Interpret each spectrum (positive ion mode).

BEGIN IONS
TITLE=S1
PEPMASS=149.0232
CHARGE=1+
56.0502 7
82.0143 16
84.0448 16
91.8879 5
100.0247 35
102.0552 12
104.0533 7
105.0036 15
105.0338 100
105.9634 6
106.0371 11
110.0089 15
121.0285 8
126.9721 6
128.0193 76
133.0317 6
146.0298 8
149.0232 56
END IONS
The ion is C8H5O3+. RT 4.4 min.

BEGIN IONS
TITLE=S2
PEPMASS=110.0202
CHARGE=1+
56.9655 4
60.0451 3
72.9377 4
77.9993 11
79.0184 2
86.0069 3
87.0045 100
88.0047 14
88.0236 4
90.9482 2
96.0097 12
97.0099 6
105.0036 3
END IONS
Reads as magnesium adduct ion (MgC2H4N3O+). A better scan would help confirm this. RT 4.5 min.

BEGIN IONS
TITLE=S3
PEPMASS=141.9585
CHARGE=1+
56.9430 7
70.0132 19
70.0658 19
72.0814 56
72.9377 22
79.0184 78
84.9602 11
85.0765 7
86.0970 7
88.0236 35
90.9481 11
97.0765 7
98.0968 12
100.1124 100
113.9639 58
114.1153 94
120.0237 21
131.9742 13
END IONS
Reads as iron adduct ion (FeC3H4NO2+). A better scan would help confirm this. RT 4.5 min.

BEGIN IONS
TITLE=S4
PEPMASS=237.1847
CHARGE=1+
59.0499 54 C3H7O+
69.0705 11 C5H9+
71.0498 16 C4H7O+
81.0705 20 C6H9+
105.0338 90 C7H5O+
107.0858 13 C8H11+
109.0651 16 C7H9O+
119.0857 13 C9H11+
123.1170 11 C9H15+
127.1120 42 C8H15O+
133.1012 23 C10H13+
145.1010 13
151.1117 51 C10H15O+ loss of C5H10O
155.1066 19 C9H15O2+ loss of C6H10
163.0753 100
172.9773 16
205.1225 11
220.1452 12
END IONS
C15H25O2+; most likely C15H24O2 as [M+H]+. No structure assigned. RT 4.4 min.

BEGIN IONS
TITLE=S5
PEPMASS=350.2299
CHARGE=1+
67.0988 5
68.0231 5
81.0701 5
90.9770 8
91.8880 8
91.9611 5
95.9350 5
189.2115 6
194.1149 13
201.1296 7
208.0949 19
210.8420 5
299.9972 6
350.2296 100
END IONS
Ion formula probably C18H33NNaO4+. RT 4.4 min.

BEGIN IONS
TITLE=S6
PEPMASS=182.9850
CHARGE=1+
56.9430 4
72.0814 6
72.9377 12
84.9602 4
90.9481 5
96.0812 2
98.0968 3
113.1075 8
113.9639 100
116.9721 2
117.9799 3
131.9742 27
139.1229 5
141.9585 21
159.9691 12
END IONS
Reads as inorganic or metal-containing ion. RT 4.4 min.

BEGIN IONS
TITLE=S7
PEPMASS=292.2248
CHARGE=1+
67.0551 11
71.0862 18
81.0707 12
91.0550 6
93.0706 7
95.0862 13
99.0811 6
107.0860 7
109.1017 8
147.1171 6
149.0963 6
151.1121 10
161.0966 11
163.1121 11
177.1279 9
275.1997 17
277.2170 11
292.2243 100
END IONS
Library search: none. No confident formula. Losses from the precursor: NH3 to 275.1997. Fragments with one fitting formula: 109.1017 C8H13+, 99.0811 C6H11O+. RT 4.6 min.

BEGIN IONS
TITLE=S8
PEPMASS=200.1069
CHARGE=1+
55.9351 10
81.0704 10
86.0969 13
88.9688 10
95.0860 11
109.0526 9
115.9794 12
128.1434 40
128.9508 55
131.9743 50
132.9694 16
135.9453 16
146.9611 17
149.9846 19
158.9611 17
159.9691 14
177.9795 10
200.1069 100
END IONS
Ion formula probably C13H14NO+. The call may need more than this one scan. Some main peaks are unassigned, so the spectrum may be mixed. RT 4.4 min.

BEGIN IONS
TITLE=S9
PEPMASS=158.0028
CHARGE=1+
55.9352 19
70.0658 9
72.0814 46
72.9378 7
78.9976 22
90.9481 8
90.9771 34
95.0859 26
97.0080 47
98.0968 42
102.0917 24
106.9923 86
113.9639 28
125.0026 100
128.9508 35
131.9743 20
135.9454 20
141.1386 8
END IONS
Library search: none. No confident formula. RT 4.4 min.

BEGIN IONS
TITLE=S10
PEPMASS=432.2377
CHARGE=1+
69.0342 6 C4H5O+
83.0497 3
90.9769 2
91.8884 3
93.0703 4
105.0702 100 C8H9+
106.0735 8
111.0444 3
119.0494 3
121.0649 30 C8H9O+
129.0547 2
137.0409 2
137.0456 13 C4H9O5+
147.0652 3
267.1209 3
387.1795 3
END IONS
Ion formula probably C24H34NO6+. RT 4.4 min.

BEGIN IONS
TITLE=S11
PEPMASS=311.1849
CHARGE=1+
57.0707 21 C4H9+
67.0550 10 C5H7+
71.0861 15 C5H11+
81.0704 13 C6H9+
83.0861 7 C6H11+
95.0859 9 C7H11+
109.1014 8 C8H13+
137.0959 11 C9H13O+
155.1067 8 C9H15O2+
209.1171 100 C12H17O3+
210.1201 16
237.1118 88 C13H17O4+ loss of C4H10O
238.1150 11
255.1222 13 C13H19O5+ loss of C4H8
269.1353 12
275.2003 8
277.2166 15
293.2106 9
END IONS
C17H27O5+; most likely C17H26O5 as [M+H]+. No structure assigned. RT 4.5 min.

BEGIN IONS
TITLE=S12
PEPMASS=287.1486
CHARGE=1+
69.0341 6 C4H5O+ (*C(=O)C(=C)C)
71.0862 4
82.9456 3
90.9771 67
91.8867 2
95.0860 5 C7H11+
111.1172 3
113.0599 100 C6H9O2+ (*CCOC(=O)C(=C)C)
114.0632 12
128.1072 3
135.1170 3
137.0602 3
188.1282 5
217.0401 3
220.9341 20
221.2700 3
235.8805 3
242.2121 3
END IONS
[M+H]+ of C14H22O6, probably C=C(C)C(=O)OCCOCCOCCOC(=O)C(=C)C. RT 4.3 min.
Ranked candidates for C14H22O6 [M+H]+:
  C=C(C)C(=O)OCCOCCOCCOC(=O)C(=C)C, p=0.71
  none of these, p=0.29

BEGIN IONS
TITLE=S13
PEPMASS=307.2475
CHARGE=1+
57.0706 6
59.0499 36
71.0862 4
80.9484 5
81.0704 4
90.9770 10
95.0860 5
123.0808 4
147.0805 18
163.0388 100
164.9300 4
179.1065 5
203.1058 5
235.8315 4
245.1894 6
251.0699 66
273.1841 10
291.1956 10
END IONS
The ion is C16H35O5+. A better scan would help confirm this. RT 4.5 min.

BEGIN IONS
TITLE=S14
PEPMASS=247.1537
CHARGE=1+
57.0706 19 C4H9+
71.0133 24 C3H3O2+
89.0238 92 C3H5O3+
90.0272 2
124.0870 100
125.0901 8
145.0858 8 C7H13O3+
148.0868 3
165.1133 3
END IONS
The ion is C12H23O5+. Class: Hydroxy acids and derivatives. RT 4.5 min.

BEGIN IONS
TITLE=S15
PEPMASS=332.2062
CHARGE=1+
57.0707 84 C4H9+
67.0549 52 C5H7+
71.0861 26 C5H11+
81.0705 86 C6H9+
93.0705 28 C7H9+
95.0859 100 C7H11+
107.0858 26 C8H11+
109.1015 56 C8H13+
121.1014 63 C9H13+
127.1119 25 C8H15O+
128.9535 61
133.1011 32 C10H13+
135.1168 42 C10H15+
149.0598 74 C9H9O2+
155.1064 55 C9H15O2+
165.0547 33 C9H9O3+
173.1173 48 C9H17O3+
279.2312 91
END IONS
Ion formula probably C16H30NO6+. The call may need more than this one scan. RT 4.3 min.

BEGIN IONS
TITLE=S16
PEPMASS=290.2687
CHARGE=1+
56.0502 5 C3H6N+
57.0706 3 C4H9+
58.0659 3 C3H8N+
71.0863 2 C5H11+
74.0607 5 C3H8NO+
86.0605 2 C4H8NO+
88.0762 7 C4H10NO+
90.9771 2
91.8889 1
97.1017 1
99.0446 1
118.0863 3 C5H12NO2+
122.0813 7 C4H12NO3+
186.9118 2
242.2476 35 C15H32NO+ loss of CH4O2
243.2511 8
272.2583 2 C16H34NO2+ loss of H2O
290.2686 100 precursor
END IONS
C16H36NO3+; most likely C16H35NO3 as [M+H]+. No structure assigned. Class: Organonitrogen compounds. RT 4.3 min.
Ranked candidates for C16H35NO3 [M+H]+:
  N,N-bis(2-hydroxyethyl)dodecan-1-amine oxide, CCCCCCCCCCCC[N+]([O-])(CCO)CCO, p=0.49
  none of these, p=0.51

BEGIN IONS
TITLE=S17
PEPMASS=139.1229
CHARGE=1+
56.9655 21
70.0658 10 C4H8N+ loss of C4H7N
72.0814 4 C4H10N+ loss of C4H5N
72.9377 5
74.0970 49 C4H12N+ loss of C4H3N
95.0859 3 C7H11+ loss of CH4N2
96.0813 4 C6H10N+ loss of C2H5N
97.0765 8 C5H9N2+ loss of C3H6
98.0969 13 C6H12N+ loss of C2H3N
98.9845 4
111.0921 7 C6H11N2+ loss of C2H4
111.9686 4
112.0998 4
113.9640 14
116.9721 11
124.1120 4
125.1075 3 C7H13N2+ loss of CH2
139.1229 100 precursor
END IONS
Ion formula probably C8H15N2+. The call may need more than this one scan. RT 4.3 min.

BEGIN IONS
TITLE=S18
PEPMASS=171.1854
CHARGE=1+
67.0549 32 C5H7+
72.0814 8 C4H10N+ loss of C6H13N
83.0860 4 C6H11+ loss of C4H12N2
86.0969 8 C5H12N+ loss of C5H11N
88.9530 6
89.0714 4
100.1124 100 C6H14N+ loss of C4H9N
101.1157 7
109.1014 55
113.1075 7 C6H13N2+ loss of C4H10
119.0857 5
128.1434 7 C8H18N+ loss of C2H5N
130.9663 5
142.1464 24
148.9769 7
150.0140 6
155.1065 10
171.1853 7 precursor
END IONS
C10H23N2+; most likely C10H22N2 as [M+H]+. No structure assigned. RT 4.5 min.

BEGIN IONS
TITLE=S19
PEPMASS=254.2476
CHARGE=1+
55.0550 14 C4H7+
57.0706 15 C4H9+
60.0451 18 C2H6NO+
67.0549 10 C5H7+
69.0706 29 C5H9+
79.0547 8 C6H7+
81.0705 12 C6H9+
83.0860 29 C6H11+
95.0860 21 C7H11+
97.0651 9 C6H9O+
97.1015 12 C7H13+
109.1014 21 C8H13+
121.1011 9 C9H13+
186.9118 18
201.1636 10
212.2372 20 C14H30N+ loss of C2H2O
213.2405 9
254.2473 100 precursor
END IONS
C16H32NO+; most likely C16H31NO as [M+H]+. No structure assigned. RT 4.5 min.
Ranked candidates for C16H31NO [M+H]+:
  N-[(E)-tetradec-2-enyl]acetamide, CCCCCCCCCCCC=CCNC(C)=O, p=0.10
  none of these, p=0.90

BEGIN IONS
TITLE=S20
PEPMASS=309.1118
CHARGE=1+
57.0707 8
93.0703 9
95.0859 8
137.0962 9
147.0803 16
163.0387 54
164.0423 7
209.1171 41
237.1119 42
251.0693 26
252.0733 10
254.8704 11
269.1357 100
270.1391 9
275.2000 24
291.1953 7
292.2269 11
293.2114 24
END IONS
C19H17O4+; most likely C19H16O4 as [M+H]+. No structure assigned. Some main peaks are unassigned, so the spectrum may be mixed. RT 4.5 min.

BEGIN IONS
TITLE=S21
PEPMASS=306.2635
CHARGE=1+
55.0550 12 C4H7+
73.0654 100 C4H9O+
78.8919 3
81.0708 4
90.9771 16
91.8878 6
93.9048 4
109.0650 4 C7H9O+
145.1222 9 C8H17O2+
187.0068 4
END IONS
Ion formula probably C16H36NO4+. RT 4.6 min.
Ranked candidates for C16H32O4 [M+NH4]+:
  1,6,11,16-tetraoxacycloicosane, C1CCOCCCCOCCCCOCCCCOC1, p=0.18
  none of these, p=0.82

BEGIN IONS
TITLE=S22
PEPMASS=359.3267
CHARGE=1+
74.0971 100 C4H12N+
81.0704 17 C6H9+
90.9770 8
95.0860 21 C7H11+
105.0338 13 C7H5O+
109.1013 13 C8H13+
123.1169 8 C9H15+
133.1008 8 C10H13+
137.1328 10 C10H17+
149.0598 68
150.0630 8
193.0496 52
243.2112 8
261.2208 9
268.1545 9
278.2480 14 C18H32NO+ loss of C2H11NO2
279.2318 45
296.2582 18 C18H34NO2+ loss of C2H9NO
END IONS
Ion formula probably C20H43N2O3+. This ion alone may not settle the call. RT 4.3 min.

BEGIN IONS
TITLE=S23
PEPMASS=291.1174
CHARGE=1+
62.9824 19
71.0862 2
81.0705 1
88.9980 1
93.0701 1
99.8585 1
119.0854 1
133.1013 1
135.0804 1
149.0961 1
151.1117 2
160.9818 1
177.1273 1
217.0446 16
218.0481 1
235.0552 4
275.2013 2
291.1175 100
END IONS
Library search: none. No confident formula. Losses from the precursor: C4H8 to 235.0552. Fragments with one fitting formula: 151.1117 C10H15O+, 149.0961 C10H13O+, 135.0804 C9H11O+, 133.1013 C10H13+, 119.0854 C9H11+, 93.0701 C7H9+, 71.0862 C5H11+. RT 4.5 min.

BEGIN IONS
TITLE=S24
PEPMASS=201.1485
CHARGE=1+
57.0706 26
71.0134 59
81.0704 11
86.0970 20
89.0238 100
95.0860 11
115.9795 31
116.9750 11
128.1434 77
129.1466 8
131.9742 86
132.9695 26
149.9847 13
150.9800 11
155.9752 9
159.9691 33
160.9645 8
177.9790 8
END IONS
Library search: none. No confident formula. Fragments with one fitting formula: 128.1434 C8H18N+, 95.0860 C7H11+, 89.0238 C3H5O3+, 81.0704 C6H9+. RT 4.5 min.

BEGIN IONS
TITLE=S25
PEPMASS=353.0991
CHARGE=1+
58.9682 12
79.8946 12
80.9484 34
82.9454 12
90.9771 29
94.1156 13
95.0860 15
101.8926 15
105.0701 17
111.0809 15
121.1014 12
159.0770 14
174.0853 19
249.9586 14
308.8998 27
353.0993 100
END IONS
Ion formula probably C18H18NaO6+. This ion alone may not settle the call. RT 4.4 min.

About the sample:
Source: Homo sapiens
MS platform: Q Exactive
Study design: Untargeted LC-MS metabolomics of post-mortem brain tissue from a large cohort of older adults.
Material: brain tissue
Dataset: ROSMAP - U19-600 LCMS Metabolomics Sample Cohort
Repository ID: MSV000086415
